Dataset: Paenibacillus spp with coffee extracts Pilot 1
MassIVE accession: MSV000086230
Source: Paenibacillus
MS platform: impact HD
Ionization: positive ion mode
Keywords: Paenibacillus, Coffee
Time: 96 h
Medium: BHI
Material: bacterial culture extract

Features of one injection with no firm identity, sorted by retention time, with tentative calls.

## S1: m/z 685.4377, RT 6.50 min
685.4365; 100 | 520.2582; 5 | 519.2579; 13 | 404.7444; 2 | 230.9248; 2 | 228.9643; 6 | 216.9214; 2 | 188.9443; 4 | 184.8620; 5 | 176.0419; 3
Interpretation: Best ion formula, uncertain: C42H63NaO4P+. This ion alone may not settle the call.

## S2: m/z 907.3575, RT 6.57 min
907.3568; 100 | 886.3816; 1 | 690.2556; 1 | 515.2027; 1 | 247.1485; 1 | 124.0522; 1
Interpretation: Best ion formula, uncertain: C42H60NaO20+. This scan alone may not settle the call.
Fragment ions: m/z 124.0522 C7H8O2+•; m/z 247.1485 C19H19+; m/z 515.2027 C29H32NaO7+; m/z 907.3568 C42H60NaO20+ precursor

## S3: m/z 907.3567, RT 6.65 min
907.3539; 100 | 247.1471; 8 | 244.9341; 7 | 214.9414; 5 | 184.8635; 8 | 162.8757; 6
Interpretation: Best ion formula, uncertain: C42H60NaO20+. This scan alone may not settle the call.

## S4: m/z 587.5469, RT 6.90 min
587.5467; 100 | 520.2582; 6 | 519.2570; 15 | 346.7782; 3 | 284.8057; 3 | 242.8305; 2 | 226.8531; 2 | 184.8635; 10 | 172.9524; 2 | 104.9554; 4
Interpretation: Likely inorganic or metal-containing ion. This scan alone may not settle the call.

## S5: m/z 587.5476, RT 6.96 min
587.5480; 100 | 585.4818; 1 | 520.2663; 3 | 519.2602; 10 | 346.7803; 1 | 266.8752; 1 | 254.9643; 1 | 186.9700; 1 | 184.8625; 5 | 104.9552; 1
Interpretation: Likely inorganic or metal-containing ion. This scan alone may not settle the call.

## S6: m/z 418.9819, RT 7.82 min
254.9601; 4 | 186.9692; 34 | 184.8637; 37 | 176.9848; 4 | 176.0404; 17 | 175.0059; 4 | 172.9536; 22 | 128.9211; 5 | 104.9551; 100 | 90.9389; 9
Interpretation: Likely inorganic or metal-containing ion.

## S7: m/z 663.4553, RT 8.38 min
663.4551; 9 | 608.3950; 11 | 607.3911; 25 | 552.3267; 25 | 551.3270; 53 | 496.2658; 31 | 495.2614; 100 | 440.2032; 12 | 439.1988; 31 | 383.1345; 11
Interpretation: Best ion formula, uncertain: C42H64O4P+. This spectrum alone may not be enough to confirm it.

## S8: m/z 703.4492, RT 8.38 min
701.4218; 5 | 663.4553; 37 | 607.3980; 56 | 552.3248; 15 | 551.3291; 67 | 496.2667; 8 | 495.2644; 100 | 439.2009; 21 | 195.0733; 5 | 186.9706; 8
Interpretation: Best ion formula, uncertain: C42H65NaO5P+.
Fragment ions: m/z 439.2009 C24H33NaO4P+; m/z 551.3291 C34H48O4P+; m/z 663.4553 C42H64O4P+ (loss of HNaO)
